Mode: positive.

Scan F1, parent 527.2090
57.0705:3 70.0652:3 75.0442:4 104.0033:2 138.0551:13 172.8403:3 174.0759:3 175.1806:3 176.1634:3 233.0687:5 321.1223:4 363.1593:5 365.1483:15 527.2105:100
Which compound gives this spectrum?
Tentative composition C20H35N2O14+. A better scan would help confirm this. (p = 0.69). It comes off at 2.0 min.
Possible structures for C20H34N2O14 [M+H]+ (probability): CC(=O)NC1C(OC2C(CO)OC(C=O)C2O)OC(CO)C(OC2OC(CO)C(O)C(O)C2N)C1O (0.18) | CC(=O)NC1C(OC2C(CO)OC(OC3C(CO)OC(C=O)C3O)C(N)C2O)OC(CO)C(O)C1O (0.11) | not listed (0.71)
Peaks: m/z 57.0705 C4H9+ | m/z 70.0652 C4H8N+ | m/z 75.0442 C3H7O2+ | m/z 138.0551 C7H8NO2+ | m/z 174.0759 C7H12NO4+ | m/z 175.1806 C9H23N2O+ | m/z 233.0687 C12H11NO4+• | m/z 363.1593 C11H27N2O11+ | m/z 365.1483 C18H23NO7+• | m/z 527.2105 C20H35N2O14+ (precursor)

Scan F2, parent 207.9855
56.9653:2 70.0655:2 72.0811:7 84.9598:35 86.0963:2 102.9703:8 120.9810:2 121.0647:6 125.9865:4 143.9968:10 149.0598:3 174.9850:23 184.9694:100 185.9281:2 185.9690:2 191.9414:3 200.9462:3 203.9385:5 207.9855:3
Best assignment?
Reads as inorganic or metal-containing ion. (p = 0.80). It comes off at 2.0 min.

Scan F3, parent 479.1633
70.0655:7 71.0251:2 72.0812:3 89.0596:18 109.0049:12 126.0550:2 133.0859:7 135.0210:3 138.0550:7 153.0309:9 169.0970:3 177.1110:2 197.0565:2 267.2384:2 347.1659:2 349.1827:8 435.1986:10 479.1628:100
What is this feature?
Ion C22H27N2O10+, likely [M+H]+ of C22H26N2O10; structure open. A better scan would help confirm this. (p = 0.71). It comes off at 2.0 min.
Possible structures for C22H26N2O10 [M+H]+ (probability): O=C(O)C1OC(OC(CC(O)C(O)CO)c2nccc3c2[nH]c2ccccc23)C(O)C(O)C1O (in silico) (0.10) | O=C(O)C1OC(OC(CC(O)c2nccc3c2[nH]c2ccccc23)C(O)CO)C(O)C(O)C1O (in silico) (0.05) | not listed (0.85)
Peaks: m/z 70.0655 C4H8N+ | m/z 72.0812 C4H10N+ | m/z 89.0596 C4H9O2+ | m/z 126.0550 C6H8NO2+ | m/z 138.0550 C7H8NO2+ | m/z 169.0970 C8H13N2O2+ | m/z 197.0565 C8H9N2O4+ | m/z 479.1628 C22H27N2O10+ (precursor)

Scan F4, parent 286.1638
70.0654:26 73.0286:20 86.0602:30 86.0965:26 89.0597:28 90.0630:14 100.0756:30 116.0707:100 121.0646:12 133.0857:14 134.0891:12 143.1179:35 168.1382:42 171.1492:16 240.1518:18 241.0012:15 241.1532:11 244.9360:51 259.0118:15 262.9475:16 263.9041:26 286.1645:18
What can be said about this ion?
Small ions: 116.0707 C5H10NO2+, 89.0597 C4H9O2+, 86.0965 C5H12N+, 86.0602 C4H8NO+, 73.0286 C3H5O2+, 70.0654 C4H8N+. It comes off at 1.9 min.

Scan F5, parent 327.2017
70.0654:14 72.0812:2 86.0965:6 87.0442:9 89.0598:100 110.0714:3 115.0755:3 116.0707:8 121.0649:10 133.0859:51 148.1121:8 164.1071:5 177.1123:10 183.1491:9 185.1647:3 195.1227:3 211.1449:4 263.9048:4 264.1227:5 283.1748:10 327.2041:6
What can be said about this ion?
Small ions: 148.1121 C10H14N+, 116.0707 C5H10NO2+, 89.0598 C4H9O2+, 87.0442 C4H7O2+, 86.0965 C5H12N+, 70.0654 C4H8N+. Tentative formulas, best first: C15H27N4O4+, score 0.20. It comes off at 2.0 min.

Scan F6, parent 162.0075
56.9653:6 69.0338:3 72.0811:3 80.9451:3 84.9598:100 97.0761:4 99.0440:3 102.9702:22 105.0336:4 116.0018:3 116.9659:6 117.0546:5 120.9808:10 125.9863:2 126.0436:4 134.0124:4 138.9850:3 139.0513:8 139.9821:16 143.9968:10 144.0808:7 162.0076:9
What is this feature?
Reads as metal adduct ion. (p = 0.64). It comes off at 2.0 min.

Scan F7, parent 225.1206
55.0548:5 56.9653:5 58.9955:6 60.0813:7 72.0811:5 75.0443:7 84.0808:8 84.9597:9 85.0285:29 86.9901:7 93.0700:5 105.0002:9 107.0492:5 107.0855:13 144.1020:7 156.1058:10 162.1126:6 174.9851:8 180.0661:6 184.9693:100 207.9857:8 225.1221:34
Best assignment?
Composition C9H18N2NaO3+; not identified further. Another ion of the same compound would help confirm this. It comes off at 1.9 min.

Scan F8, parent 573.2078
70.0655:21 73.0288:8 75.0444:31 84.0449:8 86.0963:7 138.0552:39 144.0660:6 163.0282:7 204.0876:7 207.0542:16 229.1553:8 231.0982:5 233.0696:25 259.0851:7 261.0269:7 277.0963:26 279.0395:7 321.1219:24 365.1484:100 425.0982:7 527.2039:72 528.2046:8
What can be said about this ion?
Neutral losses: CH2O2 to 527.2039. Small ions: 144.0660 C6H10NO3+, 138.0552 C7H8NO2+, 86.0963 C5H12N+, 84.0449 C4H6NO+, 75.0444 C3H7O2+, 73.0288 C3H5O2+, 70.0655 C4H8N+. Tentative formulas, best first: C28H33N2O11+, score 0.49. It comes off at 2.0 min.

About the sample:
Sample origin: Homo sapiens
Instrument: Q Exactive
Study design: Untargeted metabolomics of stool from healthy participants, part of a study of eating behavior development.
Material: stool
Clinical group: healthy
Extract: ethanol-water (9:1)
Method: C18 RP-UHPLC, Q Exactive, positive mode
Study: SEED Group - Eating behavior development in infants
